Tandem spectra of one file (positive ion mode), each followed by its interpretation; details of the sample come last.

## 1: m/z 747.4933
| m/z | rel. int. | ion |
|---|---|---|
| 148.9968 | 84 | C2H7NaO4P+ |
| 167.0096 | 8 |  |
| 263.2361 | 5 | C18H31O+ |
| 467.2504 | 18 |  |
| 468.2531 | 5 |  |
| 485.2641 | 6 |  |
| 575.5067 | 11 |  |
| 599.5025 | 29 |  |
| 600.5095 | 12 |  |
| 601.5132 | 7 |  |
| 621.4877 | 71 |  |
| 622.4911 | 38 |  |
| 623.4966 | 8 |  |
| 639.4998 | 11 | C41H67O5+ |
| 745.4655 | 8 |  |
| 745.6298 | 7 |  |
| 747.4935 | 100 | precursor |
Interpretation: Tentatively CCCCCC=CCC=CCCCCCCCC(=O)OCC(COP(=O)(O)OCC)OC(=O)CCCCCCCC=CCC=CCCCCC or a related isomer (C41H73O8P, [M+Na]+). Estimated probability 0.52. Retention 773 s.
Structure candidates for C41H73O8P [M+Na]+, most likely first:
- CCCCCC=CCC=CCCCCCCCC(=O)OCC(COP(=O)(O)OCC)OC(=O)CCCCCCCC=CCC=CCCCCC 0.52
- CCCC=CCC=CCCCCCCCC(=O)OCC(COP(=O)(O)OCC)OC(=O)CCCCCCCCCC=CCC=CCCCCC 0.07
- CCCCC=CCC=CCCCCCCCC(=O)OCC(COP(=O)(O)OCC)OC(=O)CCCCCCCC=CCC=CCCCCCC 0.03
- something else 0.38

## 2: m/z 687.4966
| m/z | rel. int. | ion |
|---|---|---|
| 95.0845 | 8 | C7H11+ |
| 109.0996 | 7 | C8H13+ |
| 169.0241 | 13 | C4H10O5P+ |
| 239.2373 | 10 | C16H31O+ |
| 263.2373 | 11 | C18H31O+ |
| 313.2727 | 13 | C19H37O3+ |
| 314.2780 | 6 |  |
| 337.2743 | 7 | C21H37O3+ |
| 338.2831 | 5 |  |
| 561.4899 | 16 |  |
| 562.4912 | 6 |  |
| 575.5032 | 100 | C37H67O4+ |
| 576.5068 | 53 | C37H68O4+• |
| 685.4446 | 13 |  |
Interpretation: C38H72O8P+; most likely C38H71O8P as [M+H]+. No structure assigned. Estimated probability 0.96. Retention 785 s.
Structure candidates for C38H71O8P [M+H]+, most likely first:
- CCCCCC=CCC=CCCCCCCCC(=O)OC(COC(=O)CCCCCCCCCCCCCCC)COP(=O)(O)OC 0.30
- CCCCCC=CCC=CCCCCCCCC(=O)OCC(COP(=O)(O)OC)OC(=O)CCCCCCCCCCCCCCC (in silico) 0.04
- something else 0.66

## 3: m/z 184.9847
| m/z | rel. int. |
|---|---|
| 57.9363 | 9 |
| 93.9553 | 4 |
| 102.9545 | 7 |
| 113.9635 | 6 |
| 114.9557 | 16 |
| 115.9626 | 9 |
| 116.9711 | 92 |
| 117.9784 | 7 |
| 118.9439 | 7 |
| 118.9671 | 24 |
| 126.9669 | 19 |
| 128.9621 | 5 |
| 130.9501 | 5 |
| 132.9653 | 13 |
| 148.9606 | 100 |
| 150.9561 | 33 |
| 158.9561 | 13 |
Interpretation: Reads as inorganic or metal-containing ion. Estimated probability 0.80. Retention 794 s.

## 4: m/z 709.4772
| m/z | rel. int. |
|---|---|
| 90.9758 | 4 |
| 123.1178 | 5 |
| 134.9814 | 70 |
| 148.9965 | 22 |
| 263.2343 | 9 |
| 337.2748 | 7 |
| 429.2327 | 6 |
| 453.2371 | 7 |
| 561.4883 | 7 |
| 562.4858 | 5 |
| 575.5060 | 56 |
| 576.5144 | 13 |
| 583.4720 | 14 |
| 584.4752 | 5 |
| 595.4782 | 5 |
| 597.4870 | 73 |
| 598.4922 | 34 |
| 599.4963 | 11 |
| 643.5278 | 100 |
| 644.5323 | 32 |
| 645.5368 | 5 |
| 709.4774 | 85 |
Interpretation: The ion is C38H71NaO8P+. This scan alone may not settle the call. Retention 773 s.

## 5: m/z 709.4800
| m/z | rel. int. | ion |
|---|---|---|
| 81.0695 | 6 | C6H9+ |
| 109.1010 | 4 | C8H13+ |
| 123.1151 | 6 | C9H15+ |
| 134.9803 | 81 | CH5NaO4P+ |
| 148.9972 | 20 | C2H7NaO4P+ |
| 152.9929 | 5 |  |
| 263.2361 | 6 | C18H31O+ |
| 429.2344 | 7 | C20H39NaO6P+ |
| 453.2400 | 11 |  |
| 561.4875 | 8 | C36H65O4+ |
| 573.4954 | 4 | C34H70O4P+ |
| 575.5042 | 60 | C37H67O4+ |
| 576.5063 | 21 |  |
| 577.5060 | 7 |  |
| 583.4725 | 14 |  |
| 584.4767 | 5 |  |
| 595.4720 | 8 |  |
| 597.4877 | 94 |  |
| 598.4903 | 43 |  |
| 599.4938 | 9 |  |
| 643.5225 | 7 |  |
| 709.4799 | 100 | precursor |
Interpretation: C38H71NaO8P+; most likely C38H71O8P as [M+Na]+. No structure assigned. Estimated probability 0.90. Retention 777 s.
Structure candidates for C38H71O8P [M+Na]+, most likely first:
- CCCCCC=CCC=CCCCCCCCC(=O)OC(COC(=O)CCCCCCCCCCCCCCC)COP(=O)(O)OC 0.30
- CCCCCC=CCC=CCCCCCCCC(=O)OCC(COP(=O)(O)OC)OC(=O)CCCCCCCCCCCCCCC (in silico) 0.04
- CCCCC=CCCCCCCCC(=O)OCC(COP(=O)(O)OC)OC(=O)CCCCCCCCCC=CCCCCCCCC 0.03
- something else 0.63

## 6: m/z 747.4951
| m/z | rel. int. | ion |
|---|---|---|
| 95.0849 | 5 | C7H11+ |
| 148.9955 | 100 | C2H7NaO4P+ |
| 167.0060 | 8 | C2H9NaO5P+ |
| 184.0711 | 5 |  |
| 467.2508 | 10 |  |
| 485.2642 | 5 |  |
| 575.5056 | 5 |  |
| 599.5034 | 28 | C39H67O4+ |
| 600.5071 | 10 |  |
| 601.5161 | 6 |  |
| 621.4860 | 77 |  |
| 622.4925 | 26 |  |
| 623.4944 | 10 |  |
| 745.4769 | 9 |  |
| 747.4941 | 59 | precursor |
Interpretation: Tentatively CCCCCC=CCC=CCCCCCCCC(=O)OCC(COP(=O)(O)OCC)OC(=O)CCCCCCCC=CCC=CCCCCC or a related isomer (C41H73O8P, [M+Na]+). Estimated probability 0.52. Retention 764 s.
Structure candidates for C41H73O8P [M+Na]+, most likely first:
- CCCCCC=CCC=CCCCCCCCC(=O)OCC(COP(=O)(O)OCC)OC(=O)CCCCCCCC=CCC=CCCCCC 0.52
- CCCC=CCC=CCCCCCCCC(=O)OCC(COP(=O)(O)OCC)OC(=O)CCCCCCCCCC=CCC=CCCCCC 0.07
- CCCCC=CCC=CCCCCCCCC(=O)OCC(COP(=O)(O)OCC)OC(=O)CCCCCCCC=CCC=CCCCCCC 0.03
- something else 0.38

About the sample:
Source given for the study: food metagenome
Instrument: maXis
Method: C18 RP-UHPLC, Bruker maXis Impact Q-TOF, positive mode LC-MS/MS
Material: food and beverage
Extract: ethanol
Dataset: Global Foodomics dataset 3500
Repository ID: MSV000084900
